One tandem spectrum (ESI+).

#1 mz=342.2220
strong (>30%): 342.2234 [precursor] 163.0755 [C10H11O2+ loss of C6H22NNaO3]
medium (5-30%): 326.2115 323.1850 306.1755 305.1832 305.1581 177.0527 175.1050 163.0003 153.0844 105.0343 [C7H5O+] 94.0339 93.0514
weak (<5%): 340.2137 325.2393 325.1985 [C16H30NaO5+ loss of NH3] 324.1598 285.2639 281.0534 279.1508 164.0375 143.1115
Annotation: [M+Na]+ of C16H33NO5; best candidate, uncertain: N-[2-[2-[2-(2-hydroxyethoxy)ethoxy]ethoxy]ethyl]octanamide, CCCCCCCC(=O)NCCOCCOCCOCCO. This ion alone may not settle the call. Estimated probability 0.53. RT 239 s.

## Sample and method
Organism or sample type: Homo sapiens
Instrument: maXis
Preparation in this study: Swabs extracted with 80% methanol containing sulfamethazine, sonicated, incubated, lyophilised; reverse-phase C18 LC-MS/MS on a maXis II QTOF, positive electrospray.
This injection: treatment: decomposition of donor body outdoors; material: skin swab; method: reverse phase C18, positive ESI, maXis II; extract: 80% methanol; clinical group: deceased
Study: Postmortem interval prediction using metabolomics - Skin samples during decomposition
